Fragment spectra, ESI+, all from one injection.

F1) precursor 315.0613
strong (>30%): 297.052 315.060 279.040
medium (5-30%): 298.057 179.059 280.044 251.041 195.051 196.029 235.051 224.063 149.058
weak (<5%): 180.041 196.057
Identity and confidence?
Ion formula probably C15H11N2O6+. A better scan would help confirm this. Retention time: 1.9 min.

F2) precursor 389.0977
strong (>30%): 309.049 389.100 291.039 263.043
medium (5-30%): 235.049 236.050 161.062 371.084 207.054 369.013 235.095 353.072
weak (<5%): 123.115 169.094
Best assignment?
C18H17N2O8+; most likely C18H16N2O8 as [M+H]+. No structure assigned. Confidence 0.82. Retention time: 2.1 min.
Assigned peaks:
207.054 C13H7N2O+
309.049 C16H9N2O5+ loss of C2H8O3
371.084 C18H15N2O7+ loss of H2O
389.100 C18H17N2O8+ (precursor)

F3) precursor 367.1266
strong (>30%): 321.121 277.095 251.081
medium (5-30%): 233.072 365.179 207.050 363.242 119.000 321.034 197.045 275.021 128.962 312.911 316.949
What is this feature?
Ion formula probably C20H19N2O5+. A better scan would help confirm this. Confidence 0.80. Retention time: 2.1 min.
Assigned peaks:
197.045 C9H9O5+
233.072 C15H9N2O+
251.081 C15H11N2O2+
277.095 C17H13N2O2+ loss of C3H6O3
321.121 C19H17N2O3+ loss of CH2O2

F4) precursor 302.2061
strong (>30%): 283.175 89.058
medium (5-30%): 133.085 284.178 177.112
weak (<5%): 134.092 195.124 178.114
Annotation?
Probably not a sample metabolite as such: magnesium adduct ion, MgC16H31O2Na+. Confidence 0.53. Retention time: 2.1 min.

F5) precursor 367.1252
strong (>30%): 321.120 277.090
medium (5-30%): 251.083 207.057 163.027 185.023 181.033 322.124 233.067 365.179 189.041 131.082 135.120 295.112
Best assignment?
C18H18F3N2O3+; most likely C18H17F3N2O3 as [M+H]+. No structure assigned. A better scan would help confirm this. Confidence 0.79. Retention time: 2.1 min.
Possible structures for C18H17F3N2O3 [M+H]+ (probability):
Ridogrel, O=C(O)CCCCON=C(c1cccnc1)c1cccc(C(F)(F)F)c1: 25%
something else: 75%
Assigned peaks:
207.057 C7H9F2N2O3+
251.083 C12H12FN2O3+
295.112 C16H17F2O3+ loss of C2HFN2
321.120 C17H16F3N2O+ loss of CH2O2

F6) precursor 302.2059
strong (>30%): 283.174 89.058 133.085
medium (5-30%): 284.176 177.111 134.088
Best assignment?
Probably not a sample metabolite as such: magnesium adduct ion, MgC16H31O2Na+. Confidence 0.53. Retention time: 2.1 min.

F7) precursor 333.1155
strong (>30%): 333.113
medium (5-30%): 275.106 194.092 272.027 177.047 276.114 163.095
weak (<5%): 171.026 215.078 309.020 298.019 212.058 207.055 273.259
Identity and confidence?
Ion formula probably C12H22NaO9+. A better scan would help confirm this. Retention time: 2.2 min.

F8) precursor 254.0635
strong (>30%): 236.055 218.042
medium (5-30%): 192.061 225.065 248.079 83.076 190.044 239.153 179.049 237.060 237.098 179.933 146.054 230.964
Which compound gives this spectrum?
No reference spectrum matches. No formula scored well. Mass differences fit 2 H2O to 218.042. Retention time: 2.2 min.

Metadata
Source: Homo sapiens
MS platform: maXis impact HD
Study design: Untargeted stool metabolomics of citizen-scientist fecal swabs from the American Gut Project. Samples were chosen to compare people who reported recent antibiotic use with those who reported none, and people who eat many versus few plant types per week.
Extract: 90% ethanol-water
Material: stool (fecal swab)
Method: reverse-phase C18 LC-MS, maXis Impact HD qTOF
Dataset: American Gut Phase 1 - Metabolomics
Keywords: human, stool, fecal, metabolome
MassIVE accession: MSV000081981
